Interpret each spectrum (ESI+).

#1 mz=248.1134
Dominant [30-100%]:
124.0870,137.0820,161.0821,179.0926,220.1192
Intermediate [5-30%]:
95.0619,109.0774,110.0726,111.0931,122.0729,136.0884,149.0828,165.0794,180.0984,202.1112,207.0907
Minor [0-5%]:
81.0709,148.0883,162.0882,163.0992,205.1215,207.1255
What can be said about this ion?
Fragments: 179.0926 C8H11N4O+, 161.0821 C8H9N4+, 137.0820 C6H9N4+. Ion formula probably C11H14N5O2+. Confidence 0.61. It comes off at 6.4 min.

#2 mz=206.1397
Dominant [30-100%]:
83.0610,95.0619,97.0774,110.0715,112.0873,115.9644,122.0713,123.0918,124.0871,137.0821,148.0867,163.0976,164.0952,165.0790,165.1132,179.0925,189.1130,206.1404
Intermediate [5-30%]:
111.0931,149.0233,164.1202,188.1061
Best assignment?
Ion formula probably C10H16N5+. Confidence 0.68. It comes off at 6.4 min.

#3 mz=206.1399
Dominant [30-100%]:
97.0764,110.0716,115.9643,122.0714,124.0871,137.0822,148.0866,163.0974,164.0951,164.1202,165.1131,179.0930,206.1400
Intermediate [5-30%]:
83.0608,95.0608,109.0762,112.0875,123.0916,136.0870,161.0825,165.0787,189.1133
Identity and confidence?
Peaks explained: 165.1131 C8H13N4+, 148.0866 C8H10N3+, 137.0822 C6H9N4+, 124.0871 C6H10N3+. Ion formula probably C10H16N5+. Confidence 0.68. It comes off at 6.3 min.

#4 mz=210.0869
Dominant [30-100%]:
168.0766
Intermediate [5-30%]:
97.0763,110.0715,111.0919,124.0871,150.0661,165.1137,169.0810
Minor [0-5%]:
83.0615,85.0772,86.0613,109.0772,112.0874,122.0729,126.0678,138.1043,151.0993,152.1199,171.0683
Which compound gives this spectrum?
Fragments: 168.0766 C7H10N3O2+, 150.0661 C7H8N3O+, 124.0871 C6H10N3+, 110.0715 C5H8N3+. Ion formula probably C9H12N3O3+. Confidence 0.85. It comes off at 6.4 min.

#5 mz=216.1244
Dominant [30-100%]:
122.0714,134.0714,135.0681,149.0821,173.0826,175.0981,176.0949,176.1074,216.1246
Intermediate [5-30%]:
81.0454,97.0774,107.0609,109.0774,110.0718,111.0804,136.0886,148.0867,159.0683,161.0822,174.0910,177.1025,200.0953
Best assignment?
Ion formula probably C11H14N5+. This spectrum alone may not be enough to confirm it. Confidence 0.80. It comes off at 6.5 min.

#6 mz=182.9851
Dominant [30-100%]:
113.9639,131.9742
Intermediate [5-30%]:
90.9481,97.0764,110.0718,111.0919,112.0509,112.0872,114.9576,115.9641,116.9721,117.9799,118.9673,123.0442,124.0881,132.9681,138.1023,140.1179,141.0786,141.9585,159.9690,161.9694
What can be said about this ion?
Reads as inorganic or metal-containing ion. Confidence 0.80. It comes off at 6.4 min.

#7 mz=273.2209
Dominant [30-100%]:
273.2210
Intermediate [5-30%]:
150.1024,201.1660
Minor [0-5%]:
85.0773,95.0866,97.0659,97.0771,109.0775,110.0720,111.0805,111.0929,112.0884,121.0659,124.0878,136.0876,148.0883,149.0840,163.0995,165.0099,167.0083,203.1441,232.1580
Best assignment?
Ion formula probably C19H29O+. A better scan would help confirm this. It comes off at 6.4 min.

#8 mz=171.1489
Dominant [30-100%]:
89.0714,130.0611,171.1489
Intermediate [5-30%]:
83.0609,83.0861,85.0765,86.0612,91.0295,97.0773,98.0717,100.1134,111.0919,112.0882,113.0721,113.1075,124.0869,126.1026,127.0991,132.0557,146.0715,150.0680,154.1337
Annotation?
Ion formula probably C9H19N2O+. This spectrum alone may not be enough to confirm it. It comes off at 6.4 min.

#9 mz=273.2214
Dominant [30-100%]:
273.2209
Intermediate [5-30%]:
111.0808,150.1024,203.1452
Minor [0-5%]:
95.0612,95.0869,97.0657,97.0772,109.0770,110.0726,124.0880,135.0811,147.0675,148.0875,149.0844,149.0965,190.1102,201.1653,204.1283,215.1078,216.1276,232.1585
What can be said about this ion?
Ion formula probably C19H29O+. A better scan would help confirm this. It comes off at 6.3 min.

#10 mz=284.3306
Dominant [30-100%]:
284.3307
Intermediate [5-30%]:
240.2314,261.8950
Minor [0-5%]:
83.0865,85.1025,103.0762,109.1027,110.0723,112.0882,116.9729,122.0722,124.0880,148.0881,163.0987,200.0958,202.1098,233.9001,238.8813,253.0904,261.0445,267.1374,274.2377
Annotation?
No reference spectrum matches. No formula scored well. Fragments with one fitting formula: 83.0865 C6H11+. It comes off at 6.4 min.

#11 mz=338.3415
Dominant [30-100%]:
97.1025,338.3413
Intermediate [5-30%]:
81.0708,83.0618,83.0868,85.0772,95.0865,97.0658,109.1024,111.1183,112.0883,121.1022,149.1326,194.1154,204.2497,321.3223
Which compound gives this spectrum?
Fragments: 121.1022 C9H13+, 109.1024 C8H13+, 95.0865 C7H11+. The ion is C22H44NO+. It comes off at 6.4 min.

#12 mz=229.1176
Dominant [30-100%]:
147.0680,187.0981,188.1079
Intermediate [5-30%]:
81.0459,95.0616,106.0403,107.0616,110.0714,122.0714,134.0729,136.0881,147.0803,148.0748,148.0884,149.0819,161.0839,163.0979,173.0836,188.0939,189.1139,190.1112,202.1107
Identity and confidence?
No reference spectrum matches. No formula scored well. Fragments with one fitting formula: 122.0714 C6H8N3+, 110.0714 C5H8N3+, 106.0403 C5H4N3+. Commonly read as 110.0714 (histidine immonium), though other structures fit. It comes off at 6.4 min.

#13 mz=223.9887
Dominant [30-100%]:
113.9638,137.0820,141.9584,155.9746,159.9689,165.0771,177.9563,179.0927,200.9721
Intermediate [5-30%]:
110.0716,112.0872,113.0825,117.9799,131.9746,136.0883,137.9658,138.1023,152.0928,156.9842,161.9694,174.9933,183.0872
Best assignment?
Reads as inorganic or metal-containing ion. A better scan would help confirm this. Confidence 0.78. It comes off at 6.3 min.

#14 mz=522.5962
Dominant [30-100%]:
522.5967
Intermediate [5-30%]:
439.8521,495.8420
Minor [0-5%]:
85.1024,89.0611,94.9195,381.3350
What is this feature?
Ion formula probably C36H76N+. A better scan would help confirm this. It comes off at 6.5 min.

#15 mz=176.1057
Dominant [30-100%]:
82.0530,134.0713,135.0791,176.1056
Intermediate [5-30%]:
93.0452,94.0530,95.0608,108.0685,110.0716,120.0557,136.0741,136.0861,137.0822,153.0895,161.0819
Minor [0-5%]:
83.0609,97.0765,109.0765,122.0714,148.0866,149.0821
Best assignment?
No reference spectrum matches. No formula scored well. Fragments with one fitting formula: 134.0713 C7H8N3+, 120.0557 C6H6N3+, 110.0716 C5H8N3+. It comes off at 6.4 min.

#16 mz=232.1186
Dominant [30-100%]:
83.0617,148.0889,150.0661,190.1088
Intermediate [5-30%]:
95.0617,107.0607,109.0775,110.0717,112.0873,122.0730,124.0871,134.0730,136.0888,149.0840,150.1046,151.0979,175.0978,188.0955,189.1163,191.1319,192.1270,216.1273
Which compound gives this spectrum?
Ion formula probably C11H14N5O+. This spectrum alone may not be enough to confirm it. Confidence 0.57. It comes off at 6.4 min.

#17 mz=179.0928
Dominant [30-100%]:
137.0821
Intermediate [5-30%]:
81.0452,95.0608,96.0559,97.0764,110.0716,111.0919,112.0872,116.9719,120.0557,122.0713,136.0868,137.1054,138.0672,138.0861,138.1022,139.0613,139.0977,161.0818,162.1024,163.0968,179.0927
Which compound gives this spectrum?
Fragment formulas: 137.0821 C6H9N4+, 136.0868 C7H10N3+, 112.0872 C5H10N3+, 110.0716 C5H8N3+, 97.0764 C5H9N2+, 95.0608 C5H7N2+. C8H11N4O+; most likely C8H10N4O as [M+H]+. No structure assigned. Confidence 0.83. It comes off at 6.3 min.

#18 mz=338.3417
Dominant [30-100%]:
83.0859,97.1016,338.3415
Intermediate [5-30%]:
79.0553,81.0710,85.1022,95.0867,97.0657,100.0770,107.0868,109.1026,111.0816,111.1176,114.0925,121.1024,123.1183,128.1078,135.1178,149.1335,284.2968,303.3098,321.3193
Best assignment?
C22H44NO+; most likely C22H43NO as [M+H]+. No structure assigned. Likely class: Fatty Acyls. A better scan would help confirm this. Confidence 0.91. It comes off at 6.3 min.

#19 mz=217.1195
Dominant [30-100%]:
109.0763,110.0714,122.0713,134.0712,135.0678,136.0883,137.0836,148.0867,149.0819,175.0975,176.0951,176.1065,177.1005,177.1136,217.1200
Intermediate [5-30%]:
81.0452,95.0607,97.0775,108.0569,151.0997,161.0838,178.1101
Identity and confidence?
Ion formula probably C10H13N6+. A better scan would help confirm this. Confidence 0.72. It comes off at 6.3 min.

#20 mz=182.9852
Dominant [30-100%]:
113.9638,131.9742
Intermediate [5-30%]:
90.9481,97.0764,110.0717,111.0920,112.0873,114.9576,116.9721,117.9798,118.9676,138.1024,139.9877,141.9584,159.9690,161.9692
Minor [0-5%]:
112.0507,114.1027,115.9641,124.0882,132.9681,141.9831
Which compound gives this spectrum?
Reads as inorganic or metal-containing ion. Confidence 0.80. It comes off at 6.3 min.

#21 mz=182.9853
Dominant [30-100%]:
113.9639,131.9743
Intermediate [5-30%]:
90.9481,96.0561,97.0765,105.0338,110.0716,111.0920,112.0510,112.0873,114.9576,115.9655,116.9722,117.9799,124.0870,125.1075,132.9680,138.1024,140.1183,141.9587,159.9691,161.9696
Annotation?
Reads as inorganic or metal-containing ion. Confidence 0.80. It comes off at 6.5 min.

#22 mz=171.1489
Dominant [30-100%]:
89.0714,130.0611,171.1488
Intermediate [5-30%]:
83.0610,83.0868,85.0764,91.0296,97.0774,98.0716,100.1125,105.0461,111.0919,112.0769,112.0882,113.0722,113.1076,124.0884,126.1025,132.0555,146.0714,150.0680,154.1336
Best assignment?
Ion formula probably C9H19N2O+. This spectrum alone may not be enough to confirm it. It comes off at 6.5 min.

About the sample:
Species: Homo sapiens
Mass spectrometer: Q Exactive
Study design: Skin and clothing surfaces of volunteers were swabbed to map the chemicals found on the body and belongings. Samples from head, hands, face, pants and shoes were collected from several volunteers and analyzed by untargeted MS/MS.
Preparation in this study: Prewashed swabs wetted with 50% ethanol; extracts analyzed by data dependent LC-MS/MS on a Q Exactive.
Extract: 50% ethanol swab
Material: skin and surface swab
Dataset: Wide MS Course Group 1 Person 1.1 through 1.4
